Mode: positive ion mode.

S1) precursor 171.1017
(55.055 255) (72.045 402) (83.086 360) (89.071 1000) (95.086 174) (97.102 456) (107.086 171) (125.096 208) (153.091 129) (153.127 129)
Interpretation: C9H15O3+; most likely C9H14O3 as [M+H]+. No structure assigned. (p = 0.73). Eluted at 472 s.
Peak assignments: 55.055 C4H7+ | 83.086 C6H11+ (C3H4O3 lost) | 95.086 C7H11+ (C2H4O3 lost) | 97.102 C7H13+ (C2H2O3 lost) | 107.086 C8H11+ (CH2O2 + H2O lost) | 125.096 C8H13O+ (CH2O2 lost) | 153.091 C9H13O2+ (H2O lost)

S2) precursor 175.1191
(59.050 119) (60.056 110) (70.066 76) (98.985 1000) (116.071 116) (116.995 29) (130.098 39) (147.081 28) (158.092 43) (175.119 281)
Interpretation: Ion formula probably C6H15N4O2+. The call may need more than this one scan. Some main peaks are unassigned, so the spectrum may be mixed. Eluted at 476 s.

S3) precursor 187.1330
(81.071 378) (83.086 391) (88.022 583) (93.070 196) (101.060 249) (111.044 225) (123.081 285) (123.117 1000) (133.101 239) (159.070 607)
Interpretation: Mass differences fit 3 H2O to 133.101, CH2O2 + H2O to 123.117. By mass alone: 123.117 C9H15+, 101.060 C5H9O2+, 83.086 C6H11+, 81.071 C6H9+. Eluted at 476 s.

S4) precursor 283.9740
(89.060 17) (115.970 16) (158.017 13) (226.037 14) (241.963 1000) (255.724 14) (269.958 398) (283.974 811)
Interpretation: Reads as inorganic or metal-containing ion. (p = 0.65). Eluted at 483 s.

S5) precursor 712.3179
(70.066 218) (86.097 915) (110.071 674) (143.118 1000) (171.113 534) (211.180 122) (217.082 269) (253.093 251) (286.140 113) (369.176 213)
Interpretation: By mass alone: 110.071 C5H8N3+, 86.097 C5H12N+, 70.066 C4H8N+. Often a marker: 110.071 (histidine immonium), 86.097 (leucine or isoleucine immonium), 70.066 (proline immonium); isomers are possible. Eluted at 485 s.

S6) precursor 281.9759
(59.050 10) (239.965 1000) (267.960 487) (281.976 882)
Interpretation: C11H9BrNO3+; most likely C11H8BrNO3 as [M+H]+. No structure assigned. (p = 0.88). Eluted at 486 s.
Peak assignments: 239.965 C9H7BrNO2+ (C2H2O lost) | 267.960 C10H7BrNO3+ (CH2 lost) | 281.976 C11H9BrNO3+ precursor
Possible structures for C11H8BrNO3 [M+H]+ (probability): methyl 8-bromo-5-hydroxyisoquinoline-3-carboxylate, COC(=O)c1cc2c(O)ccc(Br)c2cn1, p=0.10 | COC(=O)c1ccc2ccc(Br)c(O)c2n1 (in silico), p=0.10 | methyl 5-bromo-8-hydroxyisoquinoline-3-carboxylate, COC(=O)c1cc2c(Br)ccc(O)c2cn1, p=0.09 | methyl 6-bromo-4-oxo-1H-quinoline-2-carboxylate, COC(=O)c1cc(=O)c2cc(Br)ccc2[nH]1, p=0.07 | methyl 8-bromo-4-oxo-1H-quinoline-2-carboxylate, COC(=O)c1cc(=O)c2cccc(Br)c2[nH]1, p=0.04 | not listed, p=0.60

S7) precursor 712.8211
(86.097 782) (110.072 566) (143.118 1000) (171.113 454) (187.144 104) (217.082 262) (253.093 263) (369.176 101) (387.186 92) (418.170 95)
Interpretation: By mass alone: 110.072 C5H8N3+, 86.097 C5H12N+. Often a marker: 110.072 (histidine immonium), 86.097 (leucine or isoleucine immonium); isomers are possible. Eluted at 486 s.

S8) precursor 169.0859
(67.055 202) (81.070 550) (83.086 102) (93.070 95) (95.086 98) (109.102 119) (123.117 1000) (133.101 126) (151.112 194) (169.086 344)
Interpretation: C9H13O3+; most likely C9H12O3 as [M+H]+. No structure assigned. Eluted at 486 s.

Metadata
Source given for the study: Bathymodiolus antarcticus|1684310
MS platform: Q Exactive
Preparation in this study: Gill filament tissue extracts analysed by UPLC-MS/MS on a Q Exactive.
This injection: material: gill filament
Title: MetaboLights MTBLS746 - GNPS Spatial metabolomics of in situ, host-microbe interactions (UPLC-MS/MS assay)
MassIVE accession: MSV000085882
